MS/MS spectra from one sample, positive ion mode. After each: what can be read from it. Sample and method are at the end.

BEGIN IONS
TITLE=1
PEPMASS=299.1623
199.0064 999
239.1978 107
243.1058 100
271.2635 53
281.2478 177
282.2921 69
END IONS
The ion is C12H28O6P+. A better scan would help confirm this. Much of the strong signal is not assigned to this ion. tR 13.9 min.

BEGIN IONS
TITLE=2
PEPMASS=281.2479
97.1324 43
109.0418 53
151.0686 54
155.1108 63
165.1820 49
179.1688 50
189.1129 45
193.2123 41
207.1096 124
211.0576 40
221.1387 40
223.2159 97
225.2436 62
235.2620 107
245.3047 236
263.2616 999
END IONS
The ion is C18H33O2+. A better scan would help confirm this. Much of the strong signal is not assigned to this ion. tR 14.0 min.

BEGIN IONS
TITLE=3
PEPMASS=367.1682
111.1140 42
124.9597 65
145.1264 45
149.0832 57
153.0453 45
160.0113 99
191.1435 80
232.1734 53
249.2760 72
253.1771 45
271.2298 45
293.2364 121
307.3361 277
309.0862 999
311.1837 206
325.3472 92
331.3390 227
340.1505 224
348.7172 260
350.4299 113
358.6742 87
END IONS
Tentative composition C24H24NaO2+. Another ion of the same compound would help confirm this. Much of the strong signal is not assigned to this ion. tR 14.1 min.

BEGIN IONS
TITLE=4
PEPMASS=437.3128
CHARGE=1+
308.1971 849 C16H26N3O3+
374.2441 478 C21H32N3O3+ (loss of C2H9NO)
392.2547 999 C21H34N3O4+ (loss of C2H7N)
END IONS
Tentative composition C23H41N4O4+. Estimated probability 0.54. tR 14.2 min.

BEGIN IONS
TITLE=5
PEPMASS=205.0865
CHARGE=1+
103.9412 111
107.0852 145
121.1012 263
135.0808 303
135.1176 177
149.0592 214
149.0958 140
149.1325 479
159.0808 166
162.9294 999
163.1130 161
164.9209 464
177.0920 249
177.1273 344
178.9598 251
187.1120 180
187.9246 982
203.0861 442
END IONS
Tentative composition C12H13O3+. The call may need more than this one scan. tR 14.2 min.

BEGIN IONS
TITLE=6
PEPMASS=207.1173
91.0541 825 C7H7+
129.0700 481 C10H9+ (loss of C6H6)
149.0964 44
151.0755 44
207.1170 999 C16H15+ (precursor)
END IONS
Tentative composition C16H15+. Estimated probability 0.51. tR 14.2 min.

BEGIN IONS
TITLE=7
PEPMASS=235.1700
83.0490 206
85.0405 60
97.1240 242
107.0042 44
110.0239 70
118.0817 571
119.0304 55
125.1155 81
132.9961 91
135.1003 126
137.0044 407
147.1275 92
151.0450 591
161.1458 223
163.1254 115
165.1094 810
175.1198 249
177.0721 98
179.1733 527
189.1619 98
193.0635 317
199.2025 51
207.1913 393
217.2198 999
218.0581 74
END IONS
Tentative composition C15H23O2+. A better scan would help confirm this. Much of the strong signal is not assigned to this ion. tR 14.3 min.

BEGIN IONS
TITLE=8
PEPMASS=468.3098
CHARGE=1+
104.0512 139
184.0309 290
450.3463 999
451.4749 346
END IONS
The ion is C22H47NO7P+. A better scan would help confirm this. Much of the strong signal is not assigned to this ion. tR 14.3 min.

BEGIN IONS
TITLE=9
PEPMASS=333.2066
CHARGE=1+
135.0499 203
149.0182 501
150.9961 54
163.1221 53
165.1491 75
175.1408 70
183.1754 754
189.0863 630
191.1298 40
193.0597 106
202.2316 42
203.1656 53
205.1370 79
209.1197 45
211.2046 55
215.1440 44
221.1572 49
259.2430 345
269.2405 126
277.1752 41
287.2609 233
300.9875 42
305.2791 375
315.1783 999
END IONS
Tentative composition C20H29O4+. Much of the strong signal is not assigned to this ion. tR 14.3 min.

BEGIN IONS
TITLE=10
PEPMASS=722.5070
91.8676 58
121.0649 225 C8H9O+
131.0708 65 C6H11O3+
133.0860 999 C6H13O3+
135.0632 60
136.9326 58
147.0183 64
147.0807 249 C10H11O+
149.0967 115 C10H13O+
165.0914 214 C10H13O2+
177.1123 160 C8H17O4+
181.8996 52
209.1162 67
247.2061 837 C17H27O+
257.9529 68
273.2176 65
291.2322 895 C19H31O2+
460.3697 61
563.7136 64
END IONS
[M+NH4]+ of C37H68O12; a weak lead is CCCCCCCCCc1ccc(OCCOCCOCCOCCOCCOCCOCCOCCOCCOCCOCCO)cc1 or something close to it. Estimated probability 0.52. tR 14.3 min.
Ranked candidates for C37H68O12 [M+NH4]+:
- CCCCCCCCCc1ccc(OCCOCCOCCOCCOCCOCCOCCOCCOCCOCCOCCO)cc1 (39%)
- CCCCCCC(C)(C)c1ccc(OCCOCCOCCOCCOCCOCCOCCOCCOCCOCCOCCO)cc1 (5%)
- CCC(C)CCC(CC)c1ccc(OCCOCCOCCOCCOCCOCCOCCOCCOCCOCCOCCO)cc1 (5%)
- CCCCCC(C)(CC)c1ccc(OCCOCCOCCOCCOCCOCCOCCOCCOCCOCCOCCO)cc1 (4%)
- not listed (47%)

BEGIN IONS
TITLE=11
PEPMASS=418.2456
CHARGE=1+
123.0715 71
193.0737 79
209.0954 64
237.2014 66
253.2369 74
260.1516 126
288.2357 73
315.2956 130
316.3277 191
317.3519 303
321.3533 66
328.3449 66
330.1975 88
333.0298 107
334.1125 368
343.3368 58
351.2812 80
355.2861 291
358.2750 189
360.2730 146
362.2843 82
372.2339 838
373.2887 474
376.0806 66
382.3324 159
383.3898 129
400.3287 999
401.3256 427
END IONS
The ion is C21H32N5O4+. A better scan would help confirm this. Much of the strong signal is not assigned to this ion. tR 14.4 min.

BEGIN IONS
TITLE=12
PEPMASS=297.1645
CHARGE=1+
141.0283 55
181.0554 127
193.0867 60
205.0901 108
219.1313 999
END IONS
The ion is C23H21+. A better scan would help confirm this. Much of the strong signal is not assigned to this ion. tR 14.4 min.

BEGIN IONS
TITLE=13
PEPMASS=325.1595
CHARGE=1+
91.0540 999 C7H7+
95.0852 86 C7H11+
99.0916 139
105.0335 706 C7H5O+
105.0698 373 C8H9+
117.0705 134 C9H9+
121.0655 143 C8H9O+
121.1002 88
123.1165 131
128.9534 130
140.1434 173
149.0596 199
151.1521 90
193.1026 120
203.1074 174
205.1017 835 C16H13+
215.0854 100 C17H11+
219.1183 151
221.0951 150
229.1013 890 C18H13+ (loss of C6H8O)
233.0965 214 C17H13O+ (loss of C7H8)
234.1048 344 C17H14O+•
247.1122 425 C18H15O+ (loss of C6H6)
269.1324 240 C21H17+ (loss of C3H4O)
297.1294 134
307.1485 862 C24H19+ (loss of H2O)
307.2636 441
325.1597 681 C24H21O+ (precursor)
END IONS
Tentative composition C24H21O+. Estimated probability 0.78. tR 14.5 min.

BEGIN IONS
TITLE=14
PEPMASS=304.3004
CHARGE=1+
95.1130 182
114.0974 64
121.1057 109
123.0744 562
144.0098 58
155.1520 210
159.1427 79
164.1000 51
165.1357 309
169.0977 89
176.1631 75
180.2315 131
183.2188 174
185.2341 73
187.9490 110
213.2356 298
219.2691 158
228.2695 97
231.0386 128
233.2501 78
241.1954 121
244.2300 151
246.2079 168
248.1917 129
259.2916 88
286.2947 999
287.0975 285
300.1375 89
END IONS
Tentative composition C21H38N+. Much of the strong signal is not assigned to this ion. tR 14.6 min.

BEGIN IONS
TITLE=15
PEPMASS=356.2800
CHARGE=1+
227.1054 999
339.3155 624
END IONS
The ion is C20H38NO4+. A better scan would help confirm this. Much of the strong signal is not assigned to this ion. tR 14.6 min.

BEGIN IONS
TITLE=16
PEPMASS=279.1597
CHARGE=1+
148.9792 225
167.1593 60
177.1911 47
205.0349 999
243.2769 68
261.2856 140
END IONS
The ion is C16H23O4+. A better scan would help confirm this. Much of the strong signal is not assigned to this ion. tR 14.7 min.

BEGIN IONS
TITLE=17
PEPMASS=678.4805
121.0651 141 C8H9O+
131.0699 109 C6H11O3+
133.0862 999 C6H13O3+
147.0808 107 C10H11O+
165.0913 205 C10H13O2+
175.0965 69 C8H15O4+
177.1128 308 C8H17O4+
191.1066 75 C12H15O2+
209.1165 74 C12H17O3+
221.1400 44
247.2063 399 C17H27O+
273.2213 60 C19H29O+
291.2324 819 C19H31O2+
317.2441 41
335.2595 76 C21H35O3+
661.4591 45
678.4860 66 C35H68NO11+ (precursor)
END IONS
[M+NH4]+ of C35H64O11; a weak lead is CCCCCCCCCc1ccc(OCCOCCOCCOCCOCCOCCOCCOCCOCCOCCO)cc1 or something close to it. Likely class: Phenol ethers. Estimated probability 0.52. tR 14.8 min.
Ranked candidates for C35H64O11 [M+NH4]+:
- CCCCCCCCCc1ccc(OCCOCCOCCOCCOCCOCCOCCOCCOCCOCCO)cc1 (34%)
- CC(C)CC(C)CC(C)c1ccc(OCCOCCOCCOCCOCCOCCOCCOCCOCCOCCO)cc1 (6%)
- CCC(C)CCC(CC)c1ccc(OCCOCCOCCOCCOCCOCCOCCOCCOCCOCCO)cc1 (6%)
- CCCCCCC(C)(C)c1ccc(OCCOCCOCCOCCOCCOCCOCCOCCOCCOCCO)cc1 (4%)
- CC(C)CCCCCCc1ccc(OCCOCCOCCOCCOCCOCCOCCOCCOCCOCCO)cc1 (3%)
- not listed (47%)

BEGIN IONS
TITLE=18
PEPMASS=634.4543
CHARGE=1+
121.0649 211 C8H9O+
128.9529 47
133.0860 999 C6H13O3+
147.0806 195 C10H11O+
149.0963 66 C10H13O+
163.1127 53 C11H15O+
165.0917 238 C10H13O2+
177.1125 207 C8H17O4+
191.1073 72 C12H15O2+
209.1160 83
243.9648 42
247.2061 636 C17H27O+
273.2230 74
283.7971 43
291.2322 900 C19H31O2+
634.4564 87 C33H64NO10+ (precursor)
END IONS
[M+NH4]+ of C33H60O10; best candidate, uncertain: Nonoxynol-9, CCCCCCCCCc1ccc(OCCOCCOCCOCCOCCOCCOCCOCCOCCO)cc1. Estimated probability 0.66. tR 14.8 min.
Ranked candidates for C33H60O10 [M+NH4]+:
- Nonoxynol-9, CCCCCCCCCc1ccc(OCCOCCOCCOCCOCCOCCOCCOCCOCCO)cc1 (66%)
- CCC(C)CC(C)(CC)c1ccc(OCCOCCOCCOCCOCCOCCOCCOCCOCCO)cc1 (6%)
- CCC(C)CCC(CC)c1ccc(OCCOCCOCCOCCOCCOCCOCCOCCOCCO)cc1 (5%)
- CCCCCCC(C)(C)c1ccc(OCCOCCOCCOCCOCCOCCOCCOCCOCCO)cc1 (4%)
- not listed (19%)

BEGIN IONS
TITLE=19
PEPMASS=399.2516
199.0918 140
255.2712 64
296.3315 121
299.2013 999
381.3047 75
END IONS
The ion is C18H40O7P+. A better scan would help confirm this. Much of the strong signal is not assigned to this ion. tR 14.8 min.

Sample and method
Organism: Homo sapiens
Mass spectrometer: LTQ Orbitrap Velos
Time: 12 h
Material: primary lung fibroblasts
Method: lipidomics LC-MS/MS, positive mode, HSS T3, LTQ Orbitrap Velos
Treatment: icMERS-CoV infection
Project: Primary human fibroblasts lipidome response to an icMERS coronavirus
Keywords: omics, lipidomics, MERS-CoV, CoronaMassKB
